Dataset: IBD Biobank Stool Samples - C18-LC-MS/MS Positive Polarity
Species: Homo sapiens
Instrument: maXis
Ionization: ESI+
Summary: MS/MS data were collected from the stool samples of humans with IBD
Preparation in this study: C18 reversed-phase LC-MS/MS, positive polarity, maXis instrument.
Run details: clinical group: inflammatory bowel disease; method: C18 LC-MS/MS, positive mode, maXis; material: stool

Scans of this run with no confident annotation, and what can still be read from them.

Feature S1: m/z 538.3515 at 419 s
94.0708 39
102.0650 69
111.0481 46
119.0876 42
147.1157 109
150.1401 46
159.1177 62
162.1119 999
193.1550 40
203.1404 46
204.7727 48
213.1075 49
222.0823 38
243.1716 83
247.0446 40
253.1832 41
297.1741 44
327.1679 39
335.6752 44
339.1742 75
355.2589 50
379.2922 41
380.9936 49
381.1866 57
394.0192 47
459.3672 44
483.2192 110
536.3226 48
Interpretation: Low-mass fragments fit 147.1157 C11H15+, 102.0650 C3H8N3O+.

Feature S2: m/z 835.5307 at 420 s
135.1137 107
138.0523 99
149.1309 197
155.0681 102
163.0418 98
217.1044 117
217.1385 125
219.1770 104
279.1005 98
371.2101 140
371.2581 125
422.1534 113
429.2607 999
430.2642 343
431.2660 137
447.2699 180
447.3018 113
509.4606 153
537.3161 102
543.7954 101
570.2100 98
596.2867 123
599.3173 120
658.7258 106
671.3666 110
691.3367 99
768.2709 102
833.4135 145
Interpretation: Best ion formula, uncertain: C43H80O13P+. Confidence 0.59.
Fragment ions: 599.3173 = C27H52O12P+; 537.3161 = C26H50O9P+; 371.2581 = C24H35O3+; 279.1005 = C18H15O3+; 149.1309 = C11H17+

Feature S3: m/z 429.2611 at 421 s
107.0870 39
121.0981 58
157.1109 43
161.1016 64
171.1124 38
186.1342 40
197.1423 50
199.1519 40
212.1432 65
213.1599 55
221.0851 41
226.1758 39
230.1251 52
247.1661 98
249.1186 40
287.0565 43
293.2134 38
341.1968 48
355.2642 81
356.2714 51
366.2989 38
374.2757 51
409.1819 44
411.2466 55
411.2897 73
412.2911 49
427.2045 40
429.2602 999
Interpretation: Best ion formula, uncertain: C24H38NaO5+.

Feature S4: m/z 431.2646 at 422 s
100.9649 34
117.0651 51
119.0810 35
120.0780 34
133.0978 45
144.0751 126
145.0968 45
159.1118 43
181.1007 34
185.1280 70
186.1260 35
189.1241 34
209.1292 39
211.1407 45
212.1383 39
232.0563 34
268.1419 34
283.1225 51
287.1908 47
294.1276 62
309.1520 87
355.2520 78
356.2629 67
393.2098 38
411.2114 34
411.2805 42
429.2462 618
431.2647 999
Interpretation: Low-mass fragments fit 144.0751 C5H10N3O2+, 117.0651 C4H9N2O2+.

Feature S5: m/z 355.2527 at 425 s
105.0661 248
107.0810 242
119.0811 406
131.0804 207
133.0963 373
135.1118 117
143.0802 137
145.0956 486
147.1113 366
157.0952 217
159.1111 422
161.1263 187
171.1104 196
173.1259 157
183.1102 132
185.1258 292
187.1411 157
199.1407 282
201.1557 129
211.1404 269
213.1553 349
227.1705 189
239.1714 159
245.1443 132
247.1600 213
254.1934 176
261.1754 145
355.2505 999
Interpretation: Low-mass fragments fit 147.1113 C6H15N2O2+, 145.0956 C6H13N2O2+, 143.0802 C6H11N2O2+, 135.1118 C5H15N2O2+, 133.0963 C5H13N2O2+, 131.0804 C5H11N2O2+, 107.0810 C3H11N2O2+.

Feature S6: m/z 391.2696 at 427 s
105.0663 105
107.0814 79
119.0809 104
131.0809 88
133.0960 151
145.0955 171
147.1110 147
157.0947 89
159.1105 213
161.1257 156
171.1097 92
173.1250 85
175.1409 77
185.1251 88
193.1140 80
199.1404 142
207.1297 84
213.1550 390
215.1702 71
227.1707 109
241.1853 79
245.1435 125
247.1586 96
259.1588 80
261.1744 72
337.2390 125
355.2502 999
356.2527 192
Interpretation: Low-mass fragments fit 133.0960 C5H13N2O2+, 131.0809 C5H11N2O2+, 119.0809 C4H11N2O2+.

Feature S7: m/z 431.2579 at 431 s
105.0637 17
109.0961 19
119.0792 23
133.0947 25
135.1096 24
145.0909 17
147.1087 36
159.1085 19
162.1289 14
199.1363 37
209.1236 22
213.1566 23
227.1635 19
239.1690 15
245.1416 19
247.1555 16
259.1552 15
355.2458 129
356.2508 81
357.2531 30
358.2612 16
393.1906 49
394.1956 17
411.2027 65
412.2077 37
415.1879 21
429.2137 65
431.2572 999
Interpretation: No confident match or formula.

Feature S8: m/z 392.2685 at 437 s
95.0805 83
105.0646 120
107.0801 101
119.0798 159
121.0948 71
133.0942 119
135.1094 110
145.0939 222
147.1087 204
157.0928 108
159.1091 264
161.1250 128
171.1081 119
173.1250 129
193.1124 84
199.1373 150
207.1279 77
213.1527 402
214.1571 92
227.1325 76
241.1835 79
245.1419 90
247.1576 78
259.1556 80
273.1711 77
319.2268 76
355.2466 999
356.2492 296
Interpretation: Low-mass fragments fit 107.0801 C3H11N2O2+, 105.0646 C3H9N2O2+.

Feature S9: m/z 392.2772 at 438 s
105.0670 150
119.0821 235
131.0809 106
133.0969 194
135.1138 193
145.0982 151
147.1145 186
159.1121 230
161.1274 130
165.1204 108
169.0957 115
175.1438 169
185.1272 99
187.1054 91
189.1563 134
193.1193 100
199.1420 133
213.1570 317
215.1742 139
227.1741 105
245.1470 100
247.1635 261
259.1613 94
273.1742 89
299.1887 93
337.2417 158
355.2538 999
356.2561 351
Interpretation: Best ion formula, uncertain: C23H38NO4+. Much of the strong signal is not assigned to this ion.

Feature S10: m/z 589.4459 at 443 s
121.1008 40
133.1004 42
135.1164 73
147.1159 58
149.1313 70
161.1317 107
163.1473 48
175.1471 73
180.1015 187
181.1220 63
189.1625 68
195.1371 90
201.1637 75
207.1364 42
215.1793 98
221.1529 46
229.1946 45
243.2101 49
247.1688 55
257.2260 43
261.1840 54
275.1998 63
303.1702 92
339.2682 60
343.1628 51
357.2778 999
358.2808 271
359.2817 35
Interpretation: Best ion formula, uncertain: C36H61O6+. Confidence 0.53.
Fragment ions: 357.2778 = C24H37O2+; 339.2682 = C24H35O+; 275.1998 = C18H27O2+; 261.1840 = C17H25O2+; 257.2260 = C19H29+; 247.1688 = C16H23O2+; 243.2101 = C18H27+; 229.1946 = C17H25+; 221.1529 = C14H21O2+; 215.1793 = C16H23+; 207.1364 = C13H19O2+; 201.1637 = C15H21+; 195.1371 = C12H19O2+; 189.1625 = C14H21+; 181.1220 = C11H17O2+; 175.1471 = C13H19+; 163.1473 = C12H19+; 161.1317 = C12H17+; 149.1313 = C11H17+; 147.1159 = C11H15+; 135.1164 = C10H15+; 133.1004 = C10H13+

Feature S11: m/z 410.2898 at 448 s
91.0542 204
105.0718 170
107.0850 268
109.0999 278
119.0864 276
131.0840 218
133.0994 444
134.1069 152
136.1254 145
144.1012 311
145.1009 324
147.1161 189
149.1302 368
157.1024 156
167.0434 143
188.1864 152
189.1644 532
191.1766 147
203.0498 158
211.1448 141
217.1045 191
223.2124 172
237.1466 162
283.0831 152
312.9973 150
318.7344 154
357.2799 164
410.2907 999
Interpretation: Low-mass fragments fit 147.1161 C11H15+, 145.1009 C11H13+, 109.0999 C8H13+, 107.0850 C8H11+, 91.0542 C7H7+. Commonly read as 91.0542 (benzyl or tropylium), though other structures fit.

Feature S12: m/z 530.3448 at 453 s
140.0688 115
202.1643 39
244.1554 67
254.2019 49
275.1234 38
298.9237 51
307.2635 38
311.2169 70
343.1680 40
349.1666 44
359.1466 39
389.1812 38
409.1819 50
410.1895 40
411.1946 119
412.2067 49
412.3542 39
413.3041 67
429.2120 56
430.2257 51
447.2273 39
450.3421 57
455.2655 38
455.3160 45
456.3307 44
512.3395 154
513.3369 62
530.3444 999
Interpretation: Best ion formula, uncertain: C29H49NNaO6+.

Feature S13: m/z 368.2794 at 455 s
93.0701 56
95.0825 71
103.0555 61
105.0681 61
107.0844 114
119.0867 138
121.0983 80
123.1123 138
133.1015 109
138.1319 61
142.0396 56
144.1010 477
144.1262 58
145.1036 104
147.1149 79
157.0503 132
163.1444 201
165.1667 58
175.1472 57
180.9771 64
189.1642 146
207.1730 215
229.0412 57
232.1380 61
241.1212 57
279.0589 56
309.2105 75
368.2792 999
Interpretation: Composition C21H38NO4+; not identified further. This scan alone may not settle the call.

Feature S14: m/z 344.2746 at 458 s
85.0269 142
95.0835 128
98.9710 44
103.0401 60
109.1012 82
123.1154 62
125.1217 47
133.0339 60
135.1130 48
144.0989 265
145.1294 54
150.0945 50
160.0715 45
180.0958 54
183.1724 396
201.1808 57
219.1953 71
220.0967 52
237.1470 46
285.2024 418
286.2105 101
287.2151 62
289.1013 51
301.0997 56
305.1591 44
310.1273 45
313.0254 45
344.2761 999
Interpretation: Low-mass fragments fit 109.1012 C8H13+.

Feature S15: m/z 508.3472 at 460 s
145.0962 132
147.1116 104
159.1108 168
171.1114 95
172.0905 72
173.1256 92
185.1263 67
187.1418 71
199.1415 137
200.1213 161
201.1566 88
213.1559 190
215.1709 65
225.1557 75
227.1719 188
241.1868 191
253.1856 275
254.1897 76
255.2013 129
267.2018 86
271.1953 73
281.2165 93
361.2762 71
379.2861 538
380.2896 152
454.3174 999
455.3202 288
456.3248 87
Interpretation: Low-mass fragments fit 147.1116 C6H15N2O2+, 145.0962 C6H13N2O2+.

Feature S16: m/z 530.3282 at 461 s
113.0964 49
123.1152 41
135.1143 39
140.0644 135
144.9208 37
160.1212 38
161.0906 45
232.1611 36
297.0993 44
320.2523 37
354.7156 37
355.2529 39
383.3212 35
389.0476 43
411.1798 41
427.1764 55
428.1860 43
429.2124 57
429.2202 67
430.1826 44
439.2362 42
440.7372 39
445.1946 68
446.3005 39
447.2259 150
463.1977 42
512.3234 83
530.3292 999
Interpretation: Low-mass fragments fit 161.0906 C6H13N2O3+, 113.0964 C7H13O+.

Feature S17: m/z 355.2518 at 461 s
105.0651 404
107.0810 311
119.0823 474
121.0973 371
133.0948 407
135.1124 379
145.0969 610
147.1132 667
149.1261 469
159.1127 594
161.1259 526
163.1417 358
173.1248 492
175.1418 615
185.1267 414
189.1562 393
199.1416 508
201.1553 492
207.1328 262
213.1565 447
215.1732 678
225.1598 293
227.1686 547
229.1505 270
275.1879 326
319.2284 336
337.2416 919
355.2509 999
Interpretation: Precursor loses H2O to 337.2416, 2 H2O to 319.2284. Low-mass fragments fit 107.0810 C3H11N2O2+, 105.0651 C3H9N2O2+.

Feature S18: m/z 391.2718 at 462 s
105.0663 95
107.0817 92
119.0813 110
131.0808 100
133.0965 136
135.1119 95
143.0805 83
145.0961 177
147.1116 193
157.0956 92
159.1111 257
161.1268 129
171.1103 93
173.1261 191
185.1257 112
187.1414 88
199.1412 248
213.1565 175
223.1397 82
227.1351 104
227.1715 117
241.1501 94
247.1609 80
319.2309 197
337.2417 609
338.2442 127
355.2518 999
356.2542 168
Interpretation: Low-mass fragments fit 147.1116 C6H15N2O2+, 145.0961 C6H13N2O2+, 143.0805 C6H11N2O2+, 135.1119 C5H15N2O2+, 133.0965 C5H13N2O2+, 131.0808 C5H11N2O2+.

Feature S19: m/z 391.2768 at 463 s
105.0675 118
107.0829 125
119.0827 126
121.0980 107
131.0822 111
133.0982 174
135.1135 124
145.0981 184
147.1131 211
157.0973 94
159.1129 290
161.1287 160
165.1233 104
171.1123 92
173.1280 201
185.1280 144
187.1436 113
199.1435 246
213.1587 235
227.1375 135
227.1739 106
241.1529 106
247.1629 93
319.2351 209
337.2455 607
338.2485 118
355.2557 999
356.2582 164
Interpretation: Precursor loses 2 H2O to 355.2557, 3 H2O to 337.2455.
